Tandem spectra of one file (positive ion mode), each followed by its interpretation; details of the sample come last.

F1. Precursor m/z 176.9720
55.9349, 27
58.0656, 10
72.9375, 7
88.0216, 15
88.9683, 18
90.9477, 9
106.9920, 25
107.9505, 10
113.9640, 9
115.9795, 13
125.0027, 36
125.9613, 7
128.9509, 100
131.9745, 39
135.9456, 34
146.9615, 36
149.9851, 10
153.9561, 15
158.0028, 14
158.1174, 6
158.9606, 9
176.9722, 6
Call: Likely inorganic or metal-containing ion. Estimated probability 0.80. Elutes at 29 s.

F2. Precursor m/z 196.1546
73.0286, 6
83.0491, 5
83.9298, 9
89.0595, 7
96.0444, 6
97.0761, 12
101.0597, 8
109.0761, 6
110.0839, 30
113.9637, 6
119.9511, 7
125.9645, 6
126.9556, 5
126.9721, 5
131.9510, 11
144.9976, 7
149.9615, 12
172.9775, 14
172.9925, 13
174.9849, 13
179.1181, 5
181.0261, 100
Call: Best ion formula, uncertain: C8H22NO4+. This spectrum alone may not be enough to confirm it. Much of the strong signal is not assigned to this ion. Elutes at 24 s.

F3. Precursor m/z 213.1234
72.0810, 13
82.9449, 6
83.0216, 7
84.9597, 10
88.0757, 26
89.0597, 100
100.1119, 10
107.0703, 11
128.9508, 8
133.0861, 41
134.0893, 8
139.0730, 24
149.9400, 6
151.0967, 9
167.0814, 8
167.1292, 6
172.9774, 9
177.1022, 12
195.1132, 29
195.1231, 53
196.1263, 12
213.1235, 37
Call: Best ion formula, uncertain: C10H17N2O3+. This scan alone may not settle the call. Estimated probability 0.80. Elutes at 33 s.

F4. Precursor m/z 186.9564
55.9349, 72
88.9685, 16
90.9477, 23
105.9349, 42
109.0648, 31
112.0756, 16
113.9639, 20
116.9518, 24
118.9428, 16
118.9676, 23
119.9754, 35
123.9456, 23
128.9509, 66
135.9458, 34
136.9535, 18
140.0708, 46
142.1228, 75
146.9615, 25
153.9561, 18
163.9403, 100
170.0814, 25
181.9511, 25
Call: Likely inorganic or metal-containing ion. Estimated probability 0.80. Elutes at 26 s.

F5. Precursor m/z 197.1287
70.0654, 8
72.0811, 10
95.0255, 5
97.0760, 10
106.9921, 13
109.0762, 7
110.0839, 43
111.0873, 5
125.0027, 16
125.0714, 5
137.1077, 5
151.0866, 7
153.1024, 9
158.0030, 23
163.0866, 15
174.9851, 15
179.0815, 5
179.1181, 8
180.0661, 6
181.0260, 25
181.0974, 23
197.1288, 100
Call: Best ion formula, uncertain: C10H17N2O2+. This scan alone may not settle the call. Estimated probability 0.76. Elutes at 26 s.

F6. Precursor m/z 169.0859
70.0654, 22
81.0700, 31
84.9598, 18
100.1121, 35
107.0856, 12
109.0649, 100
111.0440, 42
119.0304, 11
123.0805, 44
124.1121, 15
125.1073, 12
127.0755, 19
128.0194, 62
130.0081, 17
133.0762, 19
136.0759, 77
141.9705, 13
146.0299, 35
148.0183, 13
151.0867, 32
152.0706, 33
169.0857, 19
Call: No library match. No confident formula. Precursor loses C2H2O to 127.0755, CH2O2 to 123.0805, C2H4O2 to 109.0649. By mass alone: 127.0755 C7H11O2+, 123.0805 C8H11O+, 111.0440 C6H7O2+, 109.0649 C7H9O+, 81.0700 C6H9+. Elutes at 32 s.

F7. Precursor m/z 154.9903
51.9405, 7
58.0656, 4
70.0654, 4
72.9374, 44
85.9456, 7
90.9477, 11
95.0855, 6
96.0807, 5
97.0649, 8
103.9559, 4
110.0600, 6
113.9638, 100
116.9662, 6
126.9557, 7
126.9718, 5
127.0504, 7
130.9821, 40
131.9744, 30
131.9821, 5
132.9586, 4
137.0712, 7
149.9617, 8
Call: Likely inorganic or metal-containing ion. Estimated probability 0.80. Elutes at 26 s.

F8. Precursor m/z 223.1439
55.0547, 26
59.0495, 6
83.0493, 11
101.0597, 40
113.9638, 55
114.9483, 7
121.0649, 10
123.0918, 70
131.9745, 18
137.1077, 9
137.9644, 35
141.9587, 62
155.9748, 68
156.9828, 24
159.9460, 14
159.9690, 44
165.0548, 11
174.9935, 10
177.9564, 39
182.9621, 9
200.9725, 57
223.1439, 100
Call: Best ion formula, uncertain: C12H19N2O2+. This scan alone may not settle the call. Much of the strong signal is not assigned to this ion. Elutes at 34 s.

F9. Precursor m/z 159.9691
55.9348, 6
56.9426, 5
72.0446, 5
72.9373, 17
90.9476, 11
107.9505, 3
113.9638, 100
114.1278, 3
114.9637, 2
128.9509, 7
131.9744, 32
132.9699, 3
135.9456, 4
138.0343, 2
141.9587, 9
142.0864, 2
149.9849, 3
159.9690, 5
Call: Likely inorganic or metal-containing ion. Estimated probability 0.80. Elutes at 25 s.

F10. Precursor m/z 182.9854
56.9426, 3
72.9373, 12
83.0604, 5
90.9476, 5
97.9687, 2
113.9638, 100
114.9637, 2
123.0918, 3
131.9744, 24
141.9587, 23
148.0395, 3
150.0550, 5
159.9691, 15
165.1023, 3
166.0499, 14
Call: Likely inorganic or metal-containing ion. Estimated probability 0.80. Elutes at 24 s.

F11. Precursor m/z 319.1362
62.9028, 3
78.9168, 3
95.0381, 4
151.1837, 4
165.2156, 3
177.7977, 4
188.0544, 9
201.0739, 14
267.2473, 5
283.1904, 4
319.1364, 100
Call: Best ion formula, uncertain: C12H24NaO8+. This scan alone may not settle the call. Elutes at 25 s.

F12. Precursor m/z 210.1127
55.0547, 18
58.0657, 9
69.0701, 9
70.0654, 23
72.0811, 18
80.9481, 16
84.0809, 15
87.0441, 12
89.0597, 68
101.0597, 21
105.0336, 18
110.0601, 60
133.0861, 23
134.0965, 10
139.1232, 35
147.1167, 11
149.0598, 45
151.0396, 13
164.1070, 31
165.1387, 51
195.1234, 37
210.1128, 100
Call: Peaks explained: 149.0598 C9H9O2+, 110.0601 C6H8NO+. Best ion formula, uncertain: C11H16NO3+. Estimated probability 0.82. Elutes at 32 s.

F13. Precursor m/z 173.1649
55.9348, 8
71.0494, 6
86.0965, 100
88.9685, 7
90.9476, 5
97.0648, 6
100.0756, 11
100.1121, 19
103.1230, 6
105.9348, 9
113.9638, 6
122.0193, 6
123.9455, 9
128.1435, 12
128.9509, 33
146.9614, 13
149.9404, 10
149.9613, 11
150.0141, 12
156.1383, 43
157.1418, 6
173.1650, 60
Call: Likely formula C9H20N2O ([M+H]+, ion C9H21N2O+). This scan alone may not settle the call. Estimated probability 0.90. Elutes at 28 s.

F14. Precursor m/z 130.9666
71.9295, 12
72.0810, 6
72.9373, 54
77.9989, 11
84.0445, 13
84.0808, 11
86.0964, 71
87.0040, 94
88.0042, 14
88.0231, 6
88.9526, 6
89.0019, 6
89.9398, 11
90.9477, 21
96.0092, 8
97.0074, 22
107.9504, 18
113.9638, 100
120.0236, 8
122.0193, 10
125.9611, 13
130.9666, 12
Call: Reads as iron adduct ion (FeC2H5NO2+). This scan alone may not settle the call. Estimated probability 0.95. Elutes at 27 s.

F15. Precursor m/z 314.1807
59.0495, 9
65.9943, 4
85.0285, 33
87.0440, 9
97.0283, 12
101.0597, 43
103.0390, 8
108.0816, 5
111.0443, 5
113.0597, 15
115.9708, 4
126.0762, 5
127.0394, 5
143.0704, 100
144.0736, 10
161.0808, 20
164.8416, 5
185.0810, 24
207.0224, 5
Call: Main product ions: 143.0704 C7H11O3+, 101.0597 C5H9O2+. Likely formula C12H24O8 ([M+NH4]+, ion C12H28NO8+). Estimated probability 0.79. Elutes at 30 s.

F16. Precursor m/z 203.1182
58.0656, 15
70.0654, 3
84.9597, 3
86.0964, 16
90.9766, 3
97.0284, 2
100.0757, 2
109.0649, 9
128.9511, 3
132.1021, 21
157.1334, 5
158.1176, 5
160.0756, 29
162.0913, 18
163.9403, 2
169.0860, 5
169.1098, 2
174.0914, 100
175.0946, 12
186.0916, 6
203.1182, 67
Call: Best ion formula, uncertain: C12H15N2O+. This scan alone may not settle the call. Estimated probability 0.84. Elutes at 32 s.

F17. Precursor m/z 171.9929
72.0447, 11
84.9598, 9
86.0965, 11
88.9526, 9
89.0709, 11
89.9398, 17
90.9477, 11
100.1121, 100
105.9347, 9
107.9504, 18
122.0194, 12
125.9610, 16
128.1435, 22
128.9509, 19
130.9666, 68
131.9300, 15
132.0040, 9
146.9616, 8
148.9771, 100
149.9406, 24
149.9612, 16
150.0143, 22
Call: Likely inorganic or metal-containing ion. Estimated probability 0.80. Elutes at 31 s.

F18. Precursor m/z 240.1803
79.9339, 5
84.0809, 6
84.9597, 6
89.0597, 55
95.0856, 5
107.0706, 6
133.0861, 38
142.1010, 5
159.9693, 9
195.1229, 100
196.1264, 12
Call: Main product ions: 195.1229 C8H19O5+, 89.0597 C4H9O2+. Likely 3,6,9,12-Tetraoxatetradecan-1-ol, CCOCCOCCOCCOCCO (C10H22O5, [M+NH4]+). Class: Organooxygen compounds. Estimated probability 0.72. Elutes at 33 s.
Chance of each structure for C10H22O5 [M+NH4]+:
3,6,9,12-Tetraoxatetradecan-1-ol, CCOCCOCCOCCOCCO: 0.72
other: 0.28

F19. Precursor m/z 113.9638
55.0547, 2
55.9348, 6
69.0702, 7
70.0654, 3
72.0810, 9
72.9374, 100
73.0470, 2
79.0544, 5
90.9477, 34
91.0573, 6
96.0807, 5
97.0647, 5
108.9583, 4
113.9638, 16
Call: Reads as iron adduct ion (FeC2H4NO+). Estimated probability 0.97. Elutes at 25 s.

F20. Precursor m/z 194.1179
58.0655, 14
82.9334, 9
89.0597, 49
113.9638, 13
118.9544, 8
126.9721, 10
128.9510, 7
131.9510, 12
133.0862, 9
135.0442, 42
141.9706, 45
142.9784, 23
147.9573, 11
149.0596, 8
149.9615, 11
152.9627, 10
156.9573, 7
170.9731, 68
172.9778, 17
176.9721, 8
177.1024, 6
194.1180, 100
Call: Best ion formula, uncertain: C11H16NO2+. This scan alone may not settle the call. Elutes at 28 s.

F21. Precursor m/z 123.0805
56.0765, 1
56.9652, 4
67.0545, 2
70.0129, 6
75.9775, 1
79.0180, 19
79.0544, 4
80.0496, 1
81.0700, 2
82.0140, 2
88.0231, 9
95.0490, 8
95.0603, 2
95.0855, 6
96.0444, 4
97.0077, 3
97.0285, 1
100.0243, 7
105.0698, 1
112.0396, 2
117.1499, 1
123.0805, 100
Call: Peaks explained: 95.0855 C7H11+, 95.0490 C6H7O+, 81.0700 C6H9+, 79.0544 C6H7+, 79.0180 C5H3O+, 67.0545 C5H7+. Likely formula C8H10O ([M+H]+, ion C8H11O+). Elutes at 32 s.

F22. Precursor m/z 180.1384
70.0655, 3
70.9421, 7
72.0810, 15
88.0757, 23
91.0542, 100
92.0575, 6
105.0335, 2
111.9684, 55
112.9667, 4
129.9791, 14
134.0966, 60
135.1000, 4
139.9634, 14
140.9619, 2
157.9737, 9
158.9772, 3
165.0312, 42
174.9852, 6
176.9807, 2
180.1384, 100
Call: Assigned ions: 134.0966 C9H12N+, 91.0542 C7H7+. Best ion formula, uncertain: C11H18NO+. Class: Benzene and substituted derivatives. Estimated probability 0.66. Elutes at 34 s.

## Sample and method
Species: Homo sapiens
Mass spectrometer: Q Exactive
Study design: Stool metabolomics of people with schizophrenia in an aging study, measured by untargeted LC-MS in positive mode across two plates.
Clinical group: schizophrenia
Method: positive mode, Q Exactive
Material: stool
Data set: Schizophrenia and aging study
MassIVE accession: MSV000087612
